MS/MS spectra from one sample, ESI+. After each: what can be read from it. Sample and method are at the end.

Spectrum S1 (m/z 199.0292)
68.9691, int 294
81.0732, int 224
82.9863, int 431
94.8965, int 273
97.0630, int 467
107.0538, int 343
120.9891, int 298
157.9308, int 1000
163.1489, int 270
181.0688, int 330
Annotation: No confident match or formula. The spectrum may be mixed. Eluted at 3741 s. CE 35.

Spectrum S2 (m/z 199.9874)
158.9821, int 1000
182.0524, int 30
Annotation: Likely inorganic or metal-containing ion. This scan alone may not settle the call. Estimated probability 0.78. Eluted at 3754 s. CE 35.

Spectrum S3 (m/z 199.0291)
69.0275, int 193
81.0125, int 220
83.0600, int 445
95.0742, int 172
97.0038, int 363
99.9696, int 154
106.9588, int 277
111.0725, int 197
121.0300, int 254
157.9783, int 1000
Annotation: By mass alone: 83.0600 C4H7N2+. Eluted at 3790 s. CE 35.

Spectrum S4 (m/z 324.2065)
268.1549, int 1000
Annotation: Best ion formula, uncertain: C20H26N3O+. This scan alone may not settle the call. Eluted at 3877 s. CE 35.

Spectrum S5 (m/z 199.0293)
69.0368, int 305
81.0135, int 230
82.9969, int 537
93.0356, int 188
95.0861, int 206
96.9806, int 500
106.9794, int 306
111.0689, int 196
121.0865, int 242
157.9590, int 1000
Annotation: No confident match or formula. Eluted at 3877 s. CE 35.

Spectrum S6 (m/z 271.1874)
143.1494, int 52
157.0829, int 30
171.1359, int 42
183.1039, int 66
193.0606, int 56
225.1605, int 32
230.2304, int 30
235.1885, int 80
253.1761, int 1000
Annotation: Neutral losses: H2O to 253.1761. Eluted at 4024 s. CE 35.

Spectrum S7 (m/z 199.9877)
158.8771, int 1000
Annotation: Likely inorganic or metal-containing ion. Estimated probability 0.80. Eluted at 4039 s. CE 35.

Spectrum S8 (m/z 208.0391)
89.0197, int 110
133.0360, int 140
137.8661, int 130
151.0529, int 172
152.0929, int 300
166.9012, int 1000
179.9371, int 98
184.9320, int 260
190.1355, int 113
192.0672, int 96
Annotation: Unassigned. Eluted at 4180 s. CE 35.

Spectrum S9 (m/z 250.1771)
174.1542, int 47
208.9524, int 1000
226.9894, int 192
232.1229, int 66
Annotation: Best ion formula, uncertain: C13H25NNaO2+. This ion alone may not settle the call. Much of the strong signal is not assigned to this ion. Eluted at 4215 s. CE 35.

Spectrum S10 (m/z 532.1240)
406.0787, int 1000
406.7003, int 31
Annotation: Likely multiply charged ion. This ion alone may not settle the call. Estimated probability 0.90. The spectrum may be mixed. Eluted at 4386 s. CE 35.

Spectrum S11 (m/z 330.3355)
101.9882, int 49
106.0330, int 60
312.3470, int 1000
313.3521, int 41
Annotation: Best ion formula, uncertain: C20H44NO2+. This scan alone may not settle the call. Much of the strong signal is not assigned to this ion. Eluted at 4430 s. CE 35.

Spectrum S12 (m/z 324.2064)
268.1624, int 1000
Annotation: Best ion formula, uncertain: C20H26N3O+. This scan alone may not settle the call. Much of the strong signal is not assigned to this ion. Eluted at 4462 s. CE 35.

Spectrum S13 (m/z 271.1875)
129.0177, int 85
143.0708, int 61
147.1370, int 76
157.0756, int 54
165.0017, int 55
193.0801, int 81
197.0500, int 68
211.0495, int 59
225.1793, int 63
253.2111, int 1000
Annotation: No confident match or formula. Eluted at 4494 s. CE 35.

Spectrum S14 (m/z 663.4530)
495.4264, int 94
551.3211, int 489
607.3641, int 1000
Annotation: Composition C42H64O4P+; not identified further. This scan alone may not settle the call. Much of the strong signal is not assigned to this ion. Eluted at 4659 s. CE 35.

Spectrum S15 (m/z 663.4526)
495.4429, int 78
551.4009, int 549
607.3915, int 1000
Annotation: Neutral losses: C4H8 to 607.3915. Best ion formula, uncertain: C42H64O4P+. Estimated probability 0.52. Eluted at 4686 s. CE 35.
Candidates for C42H63O4P [M+H]+, with the chance of each: Tris(2,4-di-tert-butylphenyl)phosphate, CC(C)(C)c1ccc(OP(=O)(Oc2ccc(C(C)(C)C)cc2C(C)(C)C)Oc2ccc(C(C)(C)C)cc2C(C)(C)C)c(C(C)(C)C)c1, p=10% | other, p=90%

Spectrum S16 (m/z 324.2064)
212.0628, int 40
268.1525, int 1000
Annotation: Best ion formula, uncertain: C20H26N3O+. This scan alone may not settle the call. Much of the strong signal is not assigned to this ion. Eluted at 4742 s. CE 35.

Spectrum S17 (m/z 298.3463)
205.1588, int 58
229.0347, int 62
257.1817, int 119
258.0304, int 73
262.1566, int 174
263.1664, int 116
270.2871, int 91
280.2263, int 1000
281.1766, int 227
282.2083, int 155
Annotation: Best ion formula, uncertain: C20H44N+. This scan alone may not settle the call. Much of the strong signal is not assigned to this ion. Eluted at 4784 s. CE 35.

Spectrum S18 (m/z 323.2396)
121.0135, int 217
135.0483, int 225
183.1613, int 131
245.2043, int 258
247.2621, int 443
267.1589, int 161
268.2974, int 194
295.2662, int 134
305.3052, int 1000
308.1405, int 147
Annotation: Not annotated. Eluted at 4874 s. CE 35.

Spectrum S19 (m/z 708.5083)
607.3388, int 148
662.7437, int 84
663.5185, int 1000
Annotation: Formula candidates: C37H76NO7P2+ 0.28. Eluted at 5015 s. CE 35.

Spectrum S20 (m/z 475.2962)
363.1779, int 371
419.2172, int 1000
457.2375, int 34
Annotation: Best ion formula, uncertain: C28H44O4P+. This scan alone may not settle the call. Much of the strong signal is not assigned to this ion. Eluted at 5019 s. CE 35.

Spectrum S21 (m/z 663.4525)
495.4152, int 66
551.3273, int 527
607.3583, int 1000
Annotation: Composition C42H64O4P+; not identified further. This scan alone may not settle the call. Much of the strong signal is not assigned to this ion. Eluted at 5167 s. CE 35.

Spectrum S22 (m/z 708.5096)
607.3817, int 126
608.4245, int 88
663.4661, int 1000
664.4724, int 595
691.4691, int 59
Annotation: Formula candidates: C46H66N3O3+ 0.25. Eluted at 5367 s. CE 35.

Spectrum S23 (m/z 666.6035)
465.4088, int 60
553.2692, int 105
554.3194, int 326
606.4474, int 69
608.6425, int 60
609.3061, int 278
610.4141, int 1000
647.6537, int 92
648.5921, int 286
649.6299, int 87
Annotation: Neutral losses: H2O to 648.5921. Best ion formula, uncertain: C41H80NO5+. Much of the strong signal is not assigned to this ion. Eluted at 5430 s. CE 35.

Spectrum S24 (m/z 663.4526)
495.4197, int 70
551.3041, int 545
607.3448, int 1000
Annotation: Best ion formula, uncertain: C42H64O4P+. This scan alone may not settle the call. Much of the strong signal is not assigned to this ion. Eluted at 5499 s. CE 35.

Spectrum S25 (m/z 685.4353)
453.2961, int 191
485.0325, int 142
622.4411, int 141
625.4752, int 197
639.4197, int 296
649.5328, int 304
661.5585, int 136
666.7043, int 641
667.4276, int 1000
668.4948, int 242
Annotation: Best ion formula, uncertain: C42H63NaO4P+. This ion alone may not settle the call. Much of the strong signal is not assigned to this ion. Eluted at 5501 s. CE 35.

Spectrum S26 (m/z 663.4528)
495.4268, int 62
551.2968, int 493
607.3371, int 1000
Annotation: Best ion formula, uncertain: C42H64O4P+. This scan alone may not settle the call. Much of the strong signal is not assigned to this ion. Eluted at 5574 s. CE 35.

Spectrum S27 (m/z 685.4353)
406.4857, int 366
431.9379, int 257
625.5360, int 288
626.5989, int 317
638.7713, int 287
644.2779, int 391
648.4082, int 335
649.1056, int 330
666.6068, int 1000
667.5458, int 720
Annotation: Best ion formula, uncertain: C42H63NaO4P+. This ion alone may not settle the call. Much of the strong signal is not assigned to this ion. Eluted at 5580 s. CE 35.

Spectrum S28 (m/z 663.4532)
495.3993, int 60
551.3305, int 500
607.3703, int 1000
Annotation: Best ion formula, uncertain: C42H64O4P+. Much of the strong signal is not assigned to this ion. Eluted at 5854 s. CE 35.

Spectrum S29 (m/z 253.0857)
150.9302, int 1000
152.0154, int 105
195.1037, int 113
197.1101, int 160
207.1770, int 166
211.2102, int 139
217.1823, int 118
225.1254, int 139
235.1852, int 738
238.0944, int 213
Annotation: Best ion formula, uncertain: C16H13O3+. This scan alone may not settle the call. Much of the strong signal is not assigned to this ion. Eluted at 5878 s. CE 35.

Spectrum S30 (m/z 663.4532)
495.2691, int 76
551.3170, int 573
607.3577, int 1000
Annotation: Best ion formula, uncertain: C42H64O4P+. This scan alone may not settle the call. Much of the strong signal is not assigned to this ion. Eluted at 5934 s. CE 35.

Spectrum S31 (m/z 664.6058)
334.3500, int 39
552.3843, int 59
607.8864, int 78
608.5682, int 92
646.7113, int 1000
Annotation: Likely inorganic or metal-containing ion. Estimated probability 0.65. Eluted at 6159 s. CE 35.

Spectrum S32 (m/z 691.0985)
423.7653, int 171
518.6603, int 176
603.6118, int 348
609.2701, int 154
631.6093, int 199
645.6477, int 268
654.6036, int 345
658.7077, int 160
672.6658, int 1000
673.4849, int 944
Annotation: Likely inorganic or metal-containing ion. Estimated probability 0.65. Eluted at 6165 s. CE 35.

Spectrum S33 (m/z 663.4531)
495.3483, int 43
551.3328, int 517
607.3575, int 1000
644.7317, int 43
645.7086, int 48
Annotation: Best ion formula, uncertain: C42H64O4P+. Much of the strong signal is not assigned to this ion. Eluted at 6192 s. CE 35.

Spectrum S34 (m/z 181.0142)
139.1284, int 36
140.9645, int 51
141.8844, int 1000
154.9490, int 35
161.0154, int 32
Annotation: Likely inorganic or metal-containing ion. Estimated probability 0.65. Eluted at 6306 s. CE 35.

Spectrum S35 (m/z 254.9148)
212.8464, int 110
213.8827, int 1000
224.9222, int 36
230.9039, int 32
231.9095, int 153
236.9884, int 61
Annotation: Likely inorganic or metal-containing ion. Estimated probability 0.65. Eluted at 6313 s. CE 35.

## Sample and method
Mass spectrometer: LTQ-FT (Thermo Fisher Scientific)
This injection: a blank or control run
Data set: LC-MS analysis of parsley
Repository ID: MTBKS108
